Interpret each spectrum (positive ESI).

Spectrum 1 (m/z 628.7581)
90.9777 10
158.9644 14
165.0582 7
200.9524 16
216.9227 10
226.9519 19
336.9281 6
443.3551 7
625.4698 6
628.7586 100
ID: Likely inorganic or metal-containing ion. Retention 10.1 min.

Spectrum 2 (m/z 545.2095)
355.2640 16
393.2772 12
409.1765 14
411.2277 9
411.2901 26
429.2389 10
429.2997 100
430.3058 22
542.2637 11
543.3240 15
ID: Formula: undetermined. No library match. Retention 4.6 min.

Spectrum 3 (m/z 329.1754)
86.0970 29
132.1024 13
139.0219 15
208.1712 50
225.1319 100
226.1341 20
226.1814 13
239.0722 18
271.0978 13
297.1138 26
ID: Fragments with one fitting formula: 86.0970 C5H12N+. Possible markers: 86.0970 (leucine or isoleucine immonium). Formula: undetermined. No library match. Retention 4.7 min.

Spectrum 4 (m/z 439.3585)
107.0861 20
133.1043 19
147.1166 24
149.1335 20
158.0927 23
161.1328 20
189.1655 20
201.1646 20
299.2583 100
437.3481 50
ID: Ion formula C30H47O2+; adduct and structure open. Retention 6.0 min.
Fragment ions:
  m/z 107.0861 C8H11+
  m/z 147.1166 C11H15+
  m/z 149.1335 C11H17+
  m/z 161.1328 C12H17+
  m/z 189.1655 C14H21+
  m/z 201.1646 C15H21+

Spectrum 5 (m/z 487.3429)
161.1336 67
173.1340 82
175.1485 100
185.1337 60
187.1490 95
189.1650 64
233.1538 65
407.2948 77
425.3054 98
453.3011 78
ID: C30H47O5+; most likely C30H46O5 as [M+H]+. No structure assigned. Retention 5.3 min.
Fragment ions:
  m/z 161.1336 C12H17+
  m/z 173.1340 C13H17+
  m/z 175.1485 C13H19+
  m/z 185.1337 C14H17+
  m/z 187.1490 C14H19+
  m/z 189.1650 C14H21+
  m/z 233.1538 C15H21O2+
  m/z 407.2948 C28H39O2+ (C2H8O3 lost)
  m/z 425.3054 C28H41O3+ (C2H6O2 lost)
  m/z 453.3011 C29H41O4+ (CH6O lost)

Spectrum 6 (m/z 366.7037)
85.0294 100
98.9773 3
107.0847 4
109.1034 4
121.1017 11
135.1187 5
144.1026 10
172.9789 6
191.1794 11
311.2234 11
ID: Fragments with one fitting formula: 121.1017 C9H13+, 85.0294 C4H5O2+. Formula: undetermined. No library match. Retention 5.8 min.

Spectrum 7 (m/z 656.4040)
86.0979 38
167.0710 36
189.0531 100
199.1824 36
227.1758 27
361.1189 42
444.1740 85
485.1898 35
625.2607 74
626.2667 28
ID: Formula: undetermined. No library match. Retention 4.3 min.

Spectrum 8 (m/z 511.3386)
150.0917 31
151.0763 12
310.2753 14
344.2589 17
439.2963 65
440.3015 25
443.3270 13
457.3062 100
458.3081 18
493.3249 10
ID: C27H47N2O7+; most likely C27H46N2O7 as [M+H]+. No structure assigned. Retention 4.8 min.
Fragment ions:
  m/z 150.0917 C9H12NO+
  m/z 151.0763 C9H11O2+
  m/z 310.2753 C19H36NO2+
  m/z 344.2589 C22H34NO2+ (C5H13NO5 lost)
  m/z 439.2963 C27H39N2O3+ (H8O4 lost)

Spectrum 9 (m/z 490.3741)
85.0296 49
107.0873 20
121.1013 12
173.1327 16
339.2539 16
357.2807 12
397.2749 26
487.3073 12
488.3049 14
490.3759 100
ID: Fragments with one fitting formula: 173.1327 C13H17+, 121.1013 C9H13+, 85.0296 C4H5O2+. Formula: undetermined. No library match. Retention 5.1 min.

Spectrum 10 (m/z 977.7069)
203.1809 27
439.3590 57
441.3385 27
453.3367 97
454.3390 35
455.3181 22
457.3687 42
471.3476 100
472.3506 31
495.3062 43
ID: Formula: undetermined. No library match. Retention 5.6 min.

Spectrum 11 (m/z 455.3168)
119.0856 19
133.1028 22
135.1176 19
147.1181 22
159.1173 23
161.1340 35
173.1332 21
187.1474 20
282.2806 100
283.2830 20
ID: Ion formula C29H43O4+; adduct and structure open. Retention 6.3 min.
Fragment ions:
  m/z 119.0856 C9H11+
  m/z 133.1028 C10H13+
  m/z 135.1176 C10H15+
  m/z 147.1181 C11H15+
  m/z 159.1173 C12H15+
  m/z 161.1340 C12H17+
  m/z 173.1332 C13H17+

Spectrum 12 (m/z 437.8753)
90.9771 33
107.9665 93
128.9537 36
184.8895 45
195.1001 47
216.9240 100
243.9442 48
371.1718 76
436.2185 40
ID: Likely inorganic or metal-containing ion. Retention 12.1 min.

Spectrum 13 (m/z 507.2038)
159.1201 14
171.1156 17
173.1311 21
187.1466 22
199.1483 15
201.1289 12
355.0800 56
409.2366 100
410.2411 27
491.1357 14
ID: Tentative composition C24H36NaO8S+. Retention 4.3 min.
Fragment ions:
  m/z 159.1201 C9H19S+
  m/z 199.1483 C15H19+
  m/z 201.1289 C14H17O+
  m/z 409.2366 C24H34NaO4+ (H2O4S lost)

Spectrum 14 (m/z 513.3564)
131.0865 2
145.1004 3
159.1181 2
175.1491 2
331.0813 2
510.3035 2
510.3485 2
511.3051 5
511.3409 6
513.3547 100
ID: Ion formula C30H50NaO5+; adduct and structure open. This ion alone may not settle the call. Retention 5.5 min.

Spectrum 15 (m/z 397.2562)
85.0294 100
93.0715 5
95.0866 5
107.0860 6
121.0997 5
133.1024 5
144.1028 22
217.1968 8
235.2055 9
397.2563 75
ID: Fragments with one fitting formula: 144.1028 C7H14NO2+, 133.1024 C10H13+, 107.0860 C8H11+, 95.0866 C7H11+, 85.0294 C4H5O2+. Formula: undetermined. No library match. Retention 5.9 min.

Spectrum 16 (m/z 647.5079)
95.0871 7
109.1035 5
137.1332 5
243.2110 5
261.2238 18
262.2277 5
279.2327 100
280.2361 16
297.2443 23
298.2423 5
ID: Tentative composition C36H71O9+. Retention 6.0 min.
Fragment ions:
  m/z 137.1332 C10H17+
  m/z 243.2110 C18H27+
  m/z 261.2238 C18H29O+
  m/z 279.2327 C18H31O2+
  m/z 297.2443 C18H33O3+

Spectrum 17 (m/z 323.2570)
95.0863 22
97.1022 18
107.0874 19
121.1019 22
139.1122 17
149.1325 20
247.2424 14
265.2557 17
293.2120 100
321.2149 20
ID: Tentative composition C18H36NaO3+. Retention 7.1 min.

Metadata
Species: Mus musculus
Instrument: maXis
Treatment: Salmonella infection
Extract: 50% methanol
Time: day 11
Sex: male
Material: feces
Health: unhealthy (Salmonella infected)
Method: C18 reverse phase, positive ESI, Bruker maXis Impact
Data set: SEED - Mouse Fecal Samples
Repository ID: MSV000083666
